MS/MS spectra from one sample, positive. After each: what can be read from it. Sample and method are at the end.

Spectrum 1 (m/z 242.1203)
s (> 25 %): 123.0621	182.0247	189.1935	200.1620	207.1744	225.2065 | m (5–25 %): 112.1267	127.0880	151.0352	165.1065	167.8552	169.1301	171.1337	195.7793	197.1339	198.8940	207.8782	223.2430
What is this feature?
Best ion formula, uncertain: C12H20NO2S+. A better scan would help confirm this. Some main peaks are unassigned, so the spectrum may be mixed. Retention time: 608 s.

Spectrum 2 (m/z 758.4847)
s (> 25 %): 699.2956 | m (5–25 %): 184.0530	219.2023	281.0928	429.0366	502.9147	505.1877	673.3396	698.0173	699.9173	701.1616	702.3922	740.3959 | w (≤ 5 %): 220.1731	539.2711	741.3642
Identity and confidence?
Best ion formula, uncertain: C44H64N5O6+. Another ion of the same compound would help confirm this. Some main peaks are unassigned, so the spectrum may be mixed. Retention time: 627 s.

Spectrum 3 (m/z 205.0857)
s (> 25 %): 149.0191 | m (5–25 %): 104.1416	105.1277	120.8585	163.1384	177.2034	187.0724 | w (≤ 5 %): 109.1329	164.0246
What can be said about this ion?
Best ion formula, uncertain: C12H13O3+. A better scan would help confirm this. Some main peaks are unassigned, so the spectrum may be mixed. Retention time: 625 s.

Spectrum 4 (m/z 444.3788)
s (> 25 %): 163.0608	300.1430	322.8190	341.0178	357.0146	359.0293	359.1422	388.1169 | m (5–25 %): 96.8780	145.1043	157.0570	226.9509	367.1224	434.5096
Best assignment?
Likely siloxane background ion. Retention time: 614 s.

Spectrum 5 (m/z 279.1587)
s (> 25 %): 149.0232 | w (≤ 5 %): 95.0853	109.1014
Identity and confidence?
Main product ions: 149.0232 C8H5O3+, 109.1014 C8H13+, 95.0853 C7H11+. [M+H]+ of C16H22O4; a weak lead is Dibutyl phthalate, CCCCOC(=O)c1ccccc1C(=O)OCCCC or something close to it. Class: Benzene and substituted derivatives. Retention time: 616 s.
Possible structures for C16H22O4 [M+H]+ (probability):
Dibutyl phthalate, CCCCOC(=O)c1ccccc1C(=O)OCCCC: 52%
Diisobutyl phthalate, CC(C)COC(=O)c1ccccc1C(=O)OCC(C)C: 7%
MEHP, CCCCC(CC)COC(=O)c1ccccc1C(=O)O: 5%
something else: 36%

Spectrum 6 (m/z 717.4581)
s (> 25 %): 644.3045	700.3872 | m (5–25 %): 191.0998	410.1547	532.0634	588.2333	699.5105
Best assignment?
Best ion formula, uncertain: C42H61N4O6+. A better scan would help confirm this. Some main peaks are unassigned, so the spectrum may be mixed. Retention time: 625 s.

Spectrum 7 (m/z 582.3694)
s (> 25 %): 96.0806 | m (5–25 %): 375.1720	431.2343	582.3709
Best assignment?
Small ions: 96.0806 C6H10N+. Candidate ion formulas, none certain: C35H53NO4P+ 0.24. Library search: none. Retention time: 612 s.

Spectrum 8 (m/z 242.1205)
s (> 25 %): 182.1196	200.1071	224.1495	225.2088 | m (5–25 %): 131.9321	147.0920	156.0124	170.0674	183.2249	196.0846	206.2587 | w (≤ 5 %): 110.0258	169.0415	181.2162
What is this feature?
Best ion formula, uncertain: C12H20NO2S+. A better scan would help confirm this. Some main peaks are unassigned, so the spectrum may be mixed. Retention time: 623 s.

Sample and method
Organism: Homo sapiens
Mass spectrometer: LTQ Velos ETD
Method: LC-MS/MS lipidomics positive mode
Material: blood plasma
Clinical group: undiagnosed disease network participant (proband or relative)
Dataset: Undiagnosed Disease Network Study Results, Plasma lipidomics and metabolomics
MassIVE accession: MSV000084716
